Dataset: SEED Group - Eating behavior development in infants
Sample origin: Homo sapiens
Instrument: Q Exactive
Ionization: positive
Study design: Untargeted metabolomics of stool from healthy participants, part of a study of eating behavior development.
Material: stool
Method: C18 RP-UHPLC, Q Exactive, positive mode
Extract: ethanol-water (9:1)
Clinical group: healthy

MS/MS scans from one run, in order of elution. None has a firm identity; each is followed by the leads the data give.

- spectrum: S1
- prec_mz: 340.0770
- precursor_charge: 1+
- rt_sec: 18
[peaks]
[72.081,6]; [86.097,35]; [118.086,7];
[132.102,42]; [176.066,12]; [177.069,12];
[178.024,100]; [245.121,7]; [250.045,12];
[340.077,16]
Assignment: Losses from the precursor: C6H10O5 to 178.024. Low-mass fragments fit 132.102 C6H14NO2+, 118.086 C5H12NO2+, 86.097 C5H12N+, 72.081 C4H10N+. Possible markers: 86.097 (leucine or isoleucine immonium).

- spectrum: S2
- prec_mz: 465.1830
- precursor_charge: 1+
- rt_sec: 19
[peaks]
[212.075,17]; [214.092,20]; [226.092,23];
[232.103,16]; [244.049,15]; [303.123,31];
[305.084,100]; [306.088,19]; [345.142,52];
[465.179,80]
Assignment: No annotation.

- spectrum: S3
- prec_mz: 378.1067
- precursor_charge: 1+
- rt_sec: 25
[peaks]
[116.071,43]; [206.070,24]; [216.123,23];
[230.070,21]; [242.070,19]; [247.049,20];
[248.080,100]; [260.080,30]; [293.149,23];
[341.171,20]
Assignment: Low-mass fragments fit 116.071 C5H10NO2+.

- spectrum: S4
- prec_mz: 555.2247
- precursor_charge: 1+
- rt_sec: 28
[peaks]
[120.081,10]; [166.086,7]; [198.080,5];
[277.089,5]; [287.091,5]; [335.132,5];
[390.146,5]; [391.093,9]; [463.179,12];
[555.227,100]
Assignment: Low-mass fragments fit 120.081 C8H10N+. Possible markers: 120.081 (phenylalanine immonium).

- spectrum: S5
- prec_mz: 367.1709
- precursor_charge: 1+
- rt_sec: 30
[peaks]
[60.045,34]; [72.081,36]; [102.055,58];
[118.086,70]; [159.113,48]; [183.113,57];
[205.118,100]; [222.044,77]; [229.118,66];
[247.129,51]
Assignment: Likely formula C14H26N2O9 ([M+H]+, ion C14H27N2O9+).
Assigned peaks: 60.045: C2H6NO+ | 72.081: C4H10N+ | 102.055: C4H8NO2+ | 118.086: C5H12NO2+ | 159.113: C7H15N2O2+ | 183.113: C9H15N2O2+ | 205.118: C8H17N2O4+ | 229.118: C10H17N2O4+ | 247.129: C10H19N2O5+

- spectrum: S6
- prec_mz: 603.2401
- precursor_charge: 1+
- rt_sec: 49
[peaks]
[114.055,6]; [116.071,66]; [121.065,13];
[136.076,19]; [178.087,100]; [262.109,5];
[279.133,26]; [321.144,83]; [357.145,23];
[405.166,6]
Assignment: Low-mass fragments fit 136.076 C8H10NO+, 121.065 C8H9O+, 116.071 C5H10NO2+, 114.055 C5H8NO2+. Possible markers: 136.076 (tyrosine immonium).

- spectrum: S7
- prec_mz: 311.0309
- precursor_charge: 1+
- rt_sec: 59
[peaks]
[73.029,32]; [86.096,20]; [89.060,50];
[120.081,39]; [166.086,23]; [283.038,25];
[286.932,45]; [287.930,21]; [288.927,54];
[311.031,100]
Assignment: Low-mass fragments fit 89.060 C4H9O2+, 86.096 C5H12N+, 73.029 C3H5O2+. Possible markers: 89.060 (polyethylene glycol unit), 86.096 (leucine or isoleucine immonium).

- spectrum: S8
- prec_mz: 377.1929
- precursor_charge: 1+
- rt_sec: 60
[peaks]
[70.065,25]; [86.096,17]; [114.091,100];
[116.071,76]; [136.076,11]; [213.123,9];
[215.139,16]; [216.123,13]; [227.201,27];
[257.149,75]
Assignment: Losses from the precursor: C6H10O5 to 215.139. Low-mass fragments fit 136.076 C8H10NO+, 116.071 C5H10NO2+, 114.091 C6H12NO+, 86.096 C5H12N+, 70.065 C4H8N+. Possible markers: 86.096 (leucine or isoleucine immonium), 70.065 (proline immonium).

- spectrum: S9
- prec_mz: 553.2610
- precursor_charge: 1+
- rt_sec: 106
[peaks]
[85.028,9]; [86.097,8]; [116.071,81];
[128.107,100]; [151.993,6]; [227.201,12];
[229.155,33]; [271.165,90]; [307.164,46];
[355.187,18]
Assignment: Losses from the precursor: C12H20O10 to 229.155. Low-mass fragments fit 128.107 C7H14NO+, 116.071 C5H10NO2+, 86.097 C5H12N+, 85.028 C4H5O2+.

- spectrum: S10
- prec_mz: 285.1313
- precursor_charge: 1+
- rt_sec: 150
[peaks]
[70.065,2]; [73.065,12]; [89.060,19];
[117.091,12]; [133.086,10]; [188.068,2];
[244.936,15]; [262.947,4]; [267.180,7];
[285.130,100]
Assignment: Low-mass fragments fit 117.091 C6H13O2+, 89.060 C4H9O2+, 73.065 C4H9O+, 70.065 C4H8N+. Possible markers: 89.060 (polyethylene glycol unit).

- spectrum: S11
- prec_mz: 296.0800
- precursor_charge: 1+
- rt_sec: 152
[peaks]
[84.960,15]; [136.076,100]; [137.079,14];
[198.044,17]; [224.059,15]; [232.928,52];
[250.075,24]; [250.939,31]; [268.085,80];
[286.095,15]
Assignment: Losses from the precursor: CO to 268.085, CH2O2 to 250.075. Low-mass fragments fit 136.076 C8H10NO+. Possible markers: 136.076 (tyrosine immonium).

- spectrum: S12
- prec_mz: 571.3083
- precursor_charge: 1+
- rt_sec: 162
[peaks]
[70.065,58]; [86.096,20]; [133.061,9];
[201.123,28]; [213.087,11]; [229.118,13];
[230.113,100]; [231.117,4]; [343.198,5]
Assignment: Low-mass fragments fit 86.096 C5H12N+, 70.065 C4H8N+. Possible markers: 86.096 (leucine or isoleucine immonium), 70.065 (proline immonium).

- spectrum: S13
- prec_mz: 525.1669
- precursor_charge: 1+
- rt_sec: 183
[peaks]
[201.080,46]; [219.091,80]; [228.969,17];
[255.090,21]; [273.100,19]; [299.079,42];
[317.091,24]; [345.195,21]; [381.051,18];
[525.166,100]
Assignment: No confident match or formula.

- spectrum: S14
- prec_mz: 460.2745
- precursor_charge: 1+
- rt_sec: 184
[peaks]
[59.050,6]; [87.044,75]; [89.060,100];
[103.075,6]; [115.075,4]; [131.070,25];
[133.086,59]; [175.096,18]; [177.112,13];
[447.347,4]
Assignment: Likely formula C19H38O11 ([M+NH4]+, ion C19H42NO11+).
Candidates for C19H38O11 [M+NH4]+, with the chance of each: O=C(O)CCOCCOCCOCCOCCOCCOCCOCCOCCO: 0.17 | COC(=O)COCCOCCOCCOCCOCCOCCOCCOCCO: 0.08 | none of these: 0.75
Assigned peaks: 59.050: C3H7O+ | 87.044: C4H7O2+ | 89.060: C4H9O2+ | 103.075: C5H11O2+ | 115.075: C6H11O2+ | 131.070: C6H11O3+ | 175.096: C8H15O4+ | 177.112: C8H17O4+

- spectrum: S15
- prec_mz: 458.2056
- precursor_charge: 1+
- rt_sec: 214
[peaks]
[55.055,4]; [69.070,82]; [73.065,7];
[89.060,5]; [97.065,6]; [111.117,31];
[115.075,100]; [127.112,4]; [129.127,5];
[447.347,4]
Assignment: Tentative formulas, best first: C18H36NO10S+ (82% of fragment height). Low-mass fragments fit 115.075 C6H11O2+, 111.117 C8H15+, 97.065 C6H9O+, 89.060 C4H9O2+, 73.065 C4H9O+, 69.070 C5H9+.

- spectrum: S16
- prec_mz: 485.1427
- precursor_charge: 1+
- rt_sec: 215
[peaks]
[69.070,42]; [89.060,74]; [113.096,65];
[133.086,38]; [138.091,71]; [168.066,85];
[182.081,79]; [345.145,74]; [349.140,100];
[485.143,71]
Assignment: Low-mass fragments fit 168.066 C8H10NO3+, 138.091 C8H12NO+, 113.096 C7H13O+, 89.060 C4H9O2+, 69.070 C5H9+. Possible markers: 89.060 (polyethylene glycol unit).

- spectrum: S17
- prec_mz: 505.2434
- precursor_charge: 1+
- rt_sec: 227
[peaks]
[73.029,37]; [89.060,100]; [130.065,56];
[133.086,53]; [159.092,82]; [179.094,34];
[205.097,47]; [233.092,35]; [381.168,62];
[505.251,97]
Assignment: Low-mass fragments fit 159.092 C10H11N2+, 130.065 C9H8N+, 89.060 C4H9O2+, 73.029 C3H5O2+. Possible markers: 159.092 (tryptophan immonium), 130.065 (indole methylene), 89.060 (polyethylene glycol unit).

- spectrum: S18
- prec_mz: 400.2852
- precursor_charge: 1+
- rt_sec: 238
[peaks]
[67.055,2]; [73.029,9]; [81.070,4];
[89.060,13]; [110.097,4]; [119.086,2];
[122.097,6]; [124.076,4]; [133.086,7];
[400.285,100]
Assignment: Tentative composition C25H38NO3+. This ion alone may not settle the call.
Assigned peaks: 67.055: C5H7+ | 73.029: C3H5O2+ | 81.070: C6H9+ | 110.097: C7H12N+ | 119.086: C9H11+ | 122.097: C8H12N+ | 124.076: C7H10NO+ | 400.285: C25H38NO3+ precursor

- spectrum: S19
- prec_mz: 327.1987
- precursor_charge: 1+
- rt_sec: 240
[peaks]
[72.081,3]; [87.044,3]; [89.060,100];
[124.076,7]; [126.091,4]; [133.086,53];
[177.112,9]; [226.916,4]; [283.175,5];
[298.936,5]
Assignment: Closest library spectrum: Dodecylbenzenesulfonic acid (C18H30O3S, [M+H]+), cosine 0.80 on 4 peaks; too weak to name it. Low-mass fragments fit 124.076 C7H10NO+, 89.060 C4H9O2+. Possible markers: 89.060 (polyethylene glycol unit).

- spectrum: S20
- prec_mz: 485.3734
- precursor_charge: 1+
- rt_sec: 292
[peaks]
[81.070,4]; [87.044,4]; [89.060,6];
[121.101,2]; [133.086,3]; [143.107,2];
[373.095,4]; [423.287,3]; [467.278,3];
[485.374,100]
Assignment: Tentative composition C30H49N2O3+.
Assigned peaks: 81.070: C6H9+ | 87.044: C4H7O2+ | 121.101: C9H13+ | 143.107: C8H15O2+ | 485.374: C30H49N2O3+ precursor

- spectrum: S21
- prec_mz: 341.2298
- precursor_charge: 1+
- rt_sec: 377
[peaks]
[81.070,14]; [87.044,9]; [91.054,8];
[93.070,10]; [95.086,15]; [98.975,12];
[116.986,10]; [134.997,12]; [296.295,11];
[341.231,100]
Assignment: Low-mass fragments fit 95.086 C7H11+, 93.070 C7H9+, 91.054 C7H7+, 87.044 C4H7O2+, 81.070 C6H9+. Possible markers: 91.054 (benzyl or tropylium).

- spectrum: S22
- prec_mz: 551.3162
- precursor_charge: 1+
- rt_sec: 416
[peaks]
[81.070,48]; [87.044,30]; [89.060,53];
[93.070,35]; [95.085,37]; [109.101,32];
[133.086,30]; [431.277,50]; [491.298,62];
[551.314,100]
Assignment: Low-mass fragments fit 109.101 C8H13+, 95.085 C7H11+, 93.070 C7H9+, 89.060 C4H9O2+, 87.044 C4H7O2+, 81.070 C6H9+. Possible markers: 89.060 (polyethylene glycol unit).

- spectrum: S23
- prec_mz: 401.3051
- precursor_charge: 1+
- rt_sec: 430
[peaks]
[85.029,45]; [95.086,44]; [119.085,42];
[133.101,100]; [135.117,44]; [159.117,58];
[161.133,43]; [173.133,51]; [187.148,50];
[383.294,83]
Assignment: [M+H-2H2O]+ of C26H44O5; best candidate, uncertain: CCOC(=O)CCC(C)C1CCC2C3C(O)C(O)C4CC(O)CCC4(C)C3CCC12C.
Candidates, with the chance of each: CCOC(=O)CCC(C)C1CCC2C3C(O)C(O)C4CC(O)CCC4(C)C3CCC12C as [M+H-2H2O]+: 0.53 | CCOC(=O)CCC(C)C1CCC2C3C=CC4=CC(O)CCC4(C)C3CCC12C as [M+H]+: 0.04 | none of these: 0.43
Assigned peaks: 85.029: C4H5O2+ | 95.086: C7H11+ | 119.085: C9H11+ | 135.117: C10H15+ | 159.117: C12H15+ | 161.133: C12H17+ | 173.133: C13H17+ | 187.148: C14H19+ | 383.294: C26H39O2+
